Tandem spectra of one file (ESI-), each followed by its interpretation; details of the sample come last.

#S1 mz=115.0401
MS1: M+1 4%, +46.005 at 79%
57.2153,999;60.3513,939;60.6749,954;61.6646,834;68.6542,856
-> The ion is C5H7O3-. This scan alone may not settle the call. Some main peaks are unassigned, so the spectrum may be mixed. Elutes at 111 s. Energy setting: 30.

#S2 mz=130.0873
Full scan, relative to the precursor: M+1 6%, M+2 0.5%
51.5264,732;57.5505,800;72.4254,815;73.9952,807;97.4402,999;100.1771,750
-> The ion is C6H12NO2-. This scan alone may not settle the call. Some main peaks are unassigned, so the spectrum may be mixed. Elutes at 114 s. Energy setting: 30.

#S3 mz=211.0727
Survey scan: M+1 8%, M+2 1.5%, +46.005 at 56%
98.0244,165 C4H4NO2- loss of C5H7NO2;138.0560,66 C7H8NO2- loss of C2H3NO2;149.0717,54 C8H9N2O- loss of CH2O3;150.0554,44 C8H8NO2- loss of CH3NO2;167.0824,999 C8H11N2O2- loss of CO2;182.9772,408;198.8017,44;199.0721,49;211.0724,886 C9H11N2O4- precursor
-> Likely formula C9H12N2O4 ([M-H]-, ion C9H11N2O4-). Estimated probability 0.83. Elutes at 116 s. Energy setting: 30.

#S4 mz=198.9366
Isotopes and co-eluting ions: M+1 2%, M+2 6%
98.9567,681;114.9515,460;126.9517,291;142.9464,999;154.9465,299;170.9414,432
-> Likely inorganic or metal-containing ion. Estimated probability 0.80. Elutes at 116 s. Energy setting: 30.

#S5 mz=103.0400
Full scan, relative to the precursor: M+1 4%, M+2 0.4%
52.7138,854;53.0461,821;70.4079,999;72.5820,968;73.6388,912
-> The ion is C4H7O3-. This scan alone may not settle the call. Some main peaks are unassigned, so the spectrum may be mixed. Elutes at 118 s. Energy setting: 30.

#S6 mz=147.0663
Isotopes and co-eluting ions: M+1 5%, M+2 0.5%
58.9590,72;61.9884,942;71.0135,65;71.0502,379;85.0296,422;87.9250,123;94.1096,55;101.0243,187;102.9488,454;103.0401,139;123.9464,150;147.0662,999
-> The ion is C6H11O4-. Elutes at 118 s. Energy setting: 30.

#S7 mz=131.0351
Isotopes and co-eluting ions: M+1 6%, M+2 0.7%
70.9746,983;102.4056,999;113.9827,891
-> The ion is C5H7O4-. This scan alone may not settle the call. Some main peaks are unassigned, so the spectrum may be mixed. Elutes at 119 s. Energy setting: 30.

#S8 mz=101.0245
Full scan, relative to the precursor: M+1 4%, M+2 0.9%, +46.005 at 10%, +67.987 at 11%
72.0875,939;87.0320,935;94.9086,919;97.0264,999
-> The ion is C4H5O3-. Some main peaks are unassigned, so the spectrum may be mixed. Elutes at 123 s. Energy setting: 30.

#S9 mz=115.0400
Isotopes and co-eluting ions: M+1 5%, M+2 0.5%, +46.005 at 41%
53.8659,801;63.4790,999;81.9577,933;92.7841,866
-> The ion is C5H7O3-. This scan alone may not settle the call. Some main peaks are unassigned, so the spectrum may be mixed. Elutes at 127 s. Energy setting: 30.

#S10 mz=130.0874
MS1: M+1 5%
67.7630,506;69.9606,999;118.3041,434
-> The ion is C6H12NO2-. This scan alone may not settle the call. Some main peaks are unassigned, so the spectrum may be mixed. Elutes at 130 s. Energy setting: 30.

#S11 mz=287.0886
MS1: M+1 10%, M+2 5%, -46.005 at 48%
60.2711,46;70.6171,54;71.1185,46;71.4445,42;88.0992,45;98.4389,47;99.3388,50;237.3315,45;241.0830,999 C10H13N2O5- loss of CH2O2
-> The ion is C11H15N2O7-. This scan alone may not settle the call. Estimated probability 0.93. Elutes at 130 s. Energy setting: 30.

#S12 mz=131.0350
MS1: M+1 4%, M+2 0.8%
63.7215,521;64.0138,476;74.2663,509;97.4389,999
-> The ion is C5H7O4-. This scan alone may not settle the call. Some main peaks are unassigned, so the spectrum may be mixed. Elutes at 135 s. Energy setting: 30.

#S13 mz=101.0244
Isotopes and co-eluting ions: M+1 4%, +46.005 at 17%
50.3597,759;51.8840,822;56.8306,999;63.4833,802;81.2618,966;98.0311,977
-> Best ion formula, uncertain: C4H5O3-. This scan alone may not settle the call. Some main peaks are unassigned, so the spectrum may be mixed. Elutes at 138 s. Energy setting: 30.

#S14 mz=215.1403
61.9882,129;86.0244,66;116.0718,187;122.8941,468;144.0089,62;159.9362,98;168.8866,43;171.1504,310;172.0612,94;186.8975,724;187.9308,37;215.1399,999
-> The ion is C10H19N2O3-. The spectrum may be mixed. Elutes at 139 s. Energy setting: 30.

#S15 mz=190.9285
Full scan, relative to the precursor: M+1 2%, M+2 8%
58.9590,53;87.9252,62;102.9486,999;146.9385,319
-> Likely inorganic or metal-containing ion. Estimated probability 0.80. Elutes at 140 s. Energy setting: 30.

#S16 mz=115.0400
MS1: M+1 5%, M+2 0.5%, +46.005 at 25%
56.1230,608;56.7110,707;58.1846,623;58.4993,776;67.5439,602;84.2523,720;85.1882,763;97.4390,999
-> Best ion formula, uncertain: C5H7O3-. This scan alone may not settle the call. Some main peaks are unassigned, so the spectrum may be mixed. Elutes at 142 s. Energy setting: 30.

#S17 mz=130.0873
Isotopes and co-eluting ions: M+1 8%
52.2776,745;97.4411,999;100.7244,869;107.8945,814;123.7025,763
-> The ion is C6H12NO2-. This scan alone may not settle the call. Some main peaks are unassigned, so the spectrum may be mixed. Elutes at 145 s. Energy setting: 30.

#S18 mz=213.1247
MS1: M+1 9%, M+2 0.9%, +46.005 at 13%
98.0607,82 C5H8NO- loss of C5H9NO2;114.0558,556 C5H8NO2- loss of C5H9NO;116.0774,50;169.0997,48;213.1245,999 C10H17N2O3- precursor
-> Likely formula C10H18N2O3 ([M-H]-, ion C10H17N2O3-). Class: Carboxylic acids and derivatives. Estimated probability 0.89. Elutes at 146 s. Energy setting: 30.

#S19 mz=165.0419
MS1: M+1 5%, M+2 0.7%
72.0092,33 C2H2NO2- loss of C4H3N3;73.0122,11;108.0203,94 C4H2N3O- loss of C2H3NO;121.0289,13 C5H3N3O-•;121.0656,9;126.0308,82 C4H4N3O2- loss of C2HN;147.0450,13;148.0484,122;165.0417,999 C6H5N4O2- precursor
-> Likely 1-Methylxanthine, Cn1c(=O)[nH]c2nc[nH]c2c1=O (C6H6N4O2, [M-H]-). Class: Imidazopyrimidines. Estimated probability 0.87. Elutes at 146 s. Energy setting: 30.
Possible structures for C6H6N4O2 [M-H]- (probability): 1-Methylxanthine, Cn1c(=O)[nH]c2nc[nH]c2c1=O, p=87%; not listed, p=13%

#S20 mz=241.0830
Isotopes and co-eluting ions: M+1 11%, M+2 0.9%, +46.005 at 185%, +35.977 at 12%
70.0471,27;70.9029,15;84.0509,16;125.0354,124 C5H5N2O2- loss of C5H8O3;151.0513,166 C7H7N2O2- loss of C3H6O3;241.0830,999 C10H13N2O5- precursor
-> [M-H]- of C10H14N2O5; a weak lead is Thymidine, Cc1cn(C2CC(O)C(CO)O2)c(=O)[nH]c1=O or something close to it. Estimated probability 0.52. Elutes at 149 s. Energy setting: 30.
Possible structures for C10H14N2O5 [M-H]- (probability): Thymidine, Cc1cn(C2CC(O)C(CO)O2)c(=O)[nH]c1=O, p=45%; CC(=O)c1cn(C2CC(O)C(CO)O2)c(=O)[nH]1, p=9%; Cc1cn(C2COC(CO)C2O)c(=O)[nH]c1=O, p=6%; Cc1cc(=O)[nH]c(=O)n1C1CC(O)C(CO)O1, p=4%; not listed, p=36%

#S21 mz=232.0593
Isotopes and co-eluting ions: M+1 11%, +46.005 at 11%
69.0361,56;72.0091,67 C2H2NO2- loss of C8H9NaO2;99.9255,73;115.9205,82;116.9285,55;124.0401,48 C6H6NO2- loss of C4H5NaO2;147.0450,242 C9H7O2- loss of CH4NNaO2;164.0717,999 C9H10NO2- loss of CHNaO2;175.9416,74;187.9416,82
-> Likely Phenylalanine, NC(Cc1ccccc1)C(=O)O (C9H11NO2, [M-H+HCOONa]-). Class: Carboxylic acids and derivatives. This ion alone may not settle the call. Estimated probability 0.89. Elutes at 153 s. Energy setting: 30.

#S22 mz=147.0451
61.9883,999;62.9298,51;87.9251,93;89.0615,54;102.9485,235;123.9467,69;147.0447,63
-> Best ion formula, uncertain: C9H7O2-. Some main peaks are unassigned, so the spectrum may be mixed. The spectrum may be mixed. Elutes at 154 s. Energy setting: 30.

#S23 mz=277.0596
128.0351,999 C5H6NO3- loss of C5H8ClNO2;148.0436,367;148.0542,57 C6H11ClNO- loss of C4H3NO4;167.0823,70 C8H11N2O2- loss of C2H3ClO3;215.0855,74;241.0649,90;259.0745,210;277.0586,55 C10H14ClN2O5- precursor
-> Likely Thymidine, Cc1cn(C2CC(O)C(CO)O2)c(=O)[nH]c1=O (C10H14N2O5, [M+Cl]-). Estimated probability 0.87. The spectrum may be mixed. Elutes at 154 s. Energy setting: 30.
Possible structures for C10H14N2O5 [M+Cl]- (probability): Thymidine, Cc1cn(C2CC(O)C(CO)O2)c(=O)[nH]c1=O, p=87%; not listed, p=13%

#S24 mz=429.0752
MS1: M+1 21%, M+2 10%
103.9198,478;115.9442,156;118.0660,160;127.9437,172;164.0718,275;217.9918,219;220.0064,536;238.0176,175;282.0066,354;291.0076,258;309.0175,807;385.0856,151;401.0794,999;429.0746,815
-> Mass differences fit CO to 401.0794, CO2 to 385.0856. Elutes at 155 s. Energy setting: 30.

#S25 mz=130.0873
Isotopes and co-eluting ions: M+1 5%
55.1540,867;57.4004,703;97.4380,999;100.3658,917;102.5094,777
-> The ion is C6H12NO2-. This scan alone may not settle the call. Some main peaks are unassigned, so the spectrum may be mixed. Elutes at 161 s. Energy setting: 30.

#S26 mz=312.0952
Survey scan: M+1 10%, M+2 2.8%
90.9334,32;166.0360,22;177.1398,16;178.0368,162 C6H4N5O2- loss of C5H10O4;180.0418,27;207.0397,164 C7H5N5O3-•;222.0632,392 C8H8N5O3- loss of C3H6O3;223.0681,17;265.9990,24;312.0949,999 C11H14N5O6- precursor
-> [M-H]- of C11H15N5O6; a weak lead is COC1C(O)C(CO)OC1n1c(=O)[nH]c2c(=O)[nH]c(N)nc21 or something close to it. Class: Purine nucleosides. Estimated probability 0.51. Elutes at 162 s. Energy setting: 30.
Possible structures for C11H15N5O6 [M-H]- (probability): COC1C(O)C(CO)OC1n1c(=O)[nH]c2c(=O)[nH]c(N)nc21, p=41%; CC1(O)C(O)C(CO)OC1n1c(=O)[nH]c2c(=O)[nH]c(N)nc21, p=6%; CC1(O)C(O)C(CO)OC1(O)c1cnc2c(=O)[nH]c(N)nn12, p=4%; COC12N=CN(C3OC(CO)C(O)C3O)C1=NC(=N)NC2=O, p=3%; Nc1nc2c([nH]c(=O)n2CC2OC(CO)C(O)C2O)c(=O)[nH]1, p=3%; not listed, p=43%

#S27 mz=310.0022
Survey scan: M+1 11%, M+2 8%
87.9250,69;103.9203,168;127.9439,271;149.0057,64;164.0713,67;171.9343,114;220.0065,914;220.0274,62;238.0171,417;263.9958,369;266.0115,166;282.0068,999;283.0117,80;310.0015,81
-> Mass differences fit CO to 282.0068, CO2 to 266.0115, CH2O2 to 263.9958. Elutes at 163 s. Energy setting: 30.

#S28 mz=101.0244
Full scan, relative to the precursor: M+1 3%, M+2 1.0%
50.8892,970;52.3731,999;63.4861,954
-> Best ion formula, uncertain: C4H5O3-. This scan alone may not settle the call. Some main peaks are unassigned, so the spectrum may be mixed. Elutes at 170 s. Energy setting: 30.

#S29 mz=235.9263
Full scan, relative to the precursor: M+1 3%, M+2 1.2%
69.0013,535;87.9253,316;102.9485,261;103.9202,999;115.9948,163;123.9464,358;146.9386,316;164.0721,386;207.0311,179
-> Likely inorganic or metal-containing ion. Estimated probability 0.80. Elutes at 172 s. Energy setting: 30.

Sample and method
Mass spectrometer: Thermo Scientific Q Exactive Plus
